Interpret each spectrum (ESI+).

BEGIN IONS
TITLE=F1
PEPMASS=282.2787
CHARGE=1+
55.0550 16 C4H7+
57.0706 27 C4H9+
60.0451 16 C2H6NO+
69.0705 36 C5H9+
71.0862 16 C5H11+
81.0704 17 C6H9+
83.0860 34 C6H11+
85.1017 14 C6H13+
90.9771 32
95.0860 14 C7H11+
97.1015 35 C7H13+
100.0760 10 C5H10NO+
109.1015 15 C8H13+
111.0805 8 C7H11O+
111.1170 16 C8H15+
135.1169 11 C10H15+
149.1325 10 C11H17+
184.8887 9
240.2682 18 C16H34N+
247.2417 15 C18H31+
265.2525 15 C18H33O+
282.2787 100 precursor
END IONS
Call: A weak lead: FA 18:1 amide, C18H35NO, [M+H]+. RT = 393 s

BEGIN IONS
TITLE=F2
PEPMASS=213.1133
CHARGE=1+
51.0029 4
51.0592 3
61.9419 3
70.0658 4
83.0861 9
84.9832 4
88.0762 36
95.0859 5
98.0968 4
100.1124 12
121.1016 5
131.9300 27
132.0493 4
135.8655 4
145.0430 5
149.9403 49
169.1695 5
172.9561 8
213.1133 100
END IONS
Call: Likely inorganic or metal-containing ion. This scan alone may not settle the call. RT = 393 s

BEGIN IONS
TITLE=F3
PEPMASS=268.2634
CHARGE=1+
55.0550 13 C4H7+
57.0707 23 C4H9+
60.0452 25 C2H6NO+
69.0705 42 C5H9+
70.0739 8
71.0861 7 C5H11+
80.9484 39
82.9454 8
83.0860 44 C6H11+
90.9771 93
97.1015 27 C7H13+
111.1171 18 C8H15+
123.1169 10 C9H15+
125.1323 8 C9H17+
129.9309 7
132.9873 14
158.9639 26
193.8702 6
226.2530 46 C15H32N+
227.2565 11
245.1456 6
268.2633 100 precursor
END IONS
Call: Ion formula probably C17H34NO+. RT = 393 s.
Candidates for C17H33NO [M+H]+, with the chance of each: N-[(E)-pentadec-2-enyl]acetamide, CCCCCCCCCCCCC=CCNC(C)=O 0.37; something else 0.63

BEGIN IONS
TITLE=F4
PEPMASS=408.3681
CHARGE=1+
89.0602 88
90.0636 4
107.0705 7 C4H11O3+
133.0859 47
151.0964 7 C6H15O4+
177.1120 7
195.1226 100 C8H19O5+
196.1259 10
END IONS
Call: Tentatively 2-[2-[2-(2-tetradecoxyethoxy)ethoxy]ethoxy]ethanol, CCCCCCCCCCCCCCOCCOCCOCCOCCO or a related isomer (C22H46O5, [M+NH4]+). Likely class: Organooxygen compounds. RT = 393 s.
Candidates for C22H46O5 [M+NH4]+, with the chance of each: 2-[2-[2-(2-tetradecoxyethoxy)ethoxy]ethoxy]ethanol, CCCCCCCCCCCCCCOCCOCCOCCOCCO 0.64; something else 0.36

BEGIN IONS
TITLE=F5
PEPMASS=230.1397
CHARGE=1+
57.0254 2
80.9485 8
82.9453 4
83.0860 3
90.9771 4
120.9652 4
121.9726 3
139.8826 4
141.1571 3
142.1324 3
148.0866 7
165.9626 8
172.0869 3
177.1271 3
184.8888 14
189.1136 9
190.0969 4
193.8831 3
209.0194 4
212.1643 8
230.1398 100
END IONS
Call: Composition C12H16N5+; not identified further. This scan alone may not settle the call. RT = 395 s

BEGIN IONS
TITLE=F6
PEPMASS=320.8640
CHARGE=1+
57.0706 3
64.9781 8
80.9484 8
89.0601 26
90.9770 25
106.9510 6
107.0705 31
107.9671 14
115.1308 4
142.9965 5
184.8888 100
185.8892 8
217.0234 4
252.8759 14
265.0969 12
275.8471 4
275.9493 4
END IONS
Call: Likely inorganic or metal-containing ion. RT = 395 s

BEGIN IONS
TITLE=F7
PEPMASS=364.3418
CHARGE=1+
80.9484 8
82.9454 3
89.0602 71
90.0635 3
90.9771 12
107.0706 5 C4H11O3+
133.0859 14
151.0964 100 C6H15O4+
152.0995 6
265.0966 3
END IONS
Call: Tentatively 2-[2-(2-tetradecoxyethoxy)ethoxy]ethanol, CCCCCCCCCCCCCCOCCOCCOCCO or a related isomer (C20H42O4, [M+NH4]+). Likely class: Organooxygen compounds. RT = 396 s.
Candidates for C20H42O4 [M+NH4]+, with the chance of each: 2-[2-(2-tetradecoxyethoxy)ethoxy]ethanol, CCCCCCCCCCCCCCOCCOCCOCCO 0.58; something else 0.42

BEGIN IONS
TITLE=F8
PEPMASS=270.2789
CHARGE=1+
57.0706 19 C4H9+
71.0862 17 C5H11+
72.9759 2
80.9484 10
82.9454 6
90.9770 4
113.1461 3
115.9488 3
130.9174 3
135.0027 18
147.8514 3
148.0867 3
158.1537 28 C9H20NO+
180.9184 2
184.8890 8
201.9559 3
223.9981 3
230.1393 5
254.8659 3
270.2789 100 precursor
END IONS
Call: Ion formula probably C17H36NO+. This scan alone may not settle the call. RT = 396 s.
Candidates for C17H35NO [M+H]+, with the chance of each: Capsi-amide, CC(=O)NCCCCCCCCCCCCC(C)C 0.21; 4-(10-methyldodecyl)morpholine, CCC(C)CCCCCCCCCN1CCOCC1 0.03; something else 0.76

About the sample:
Source: Homo sapiens
Mass spectrometer: Q Exactive
Material: blood plasma
Title: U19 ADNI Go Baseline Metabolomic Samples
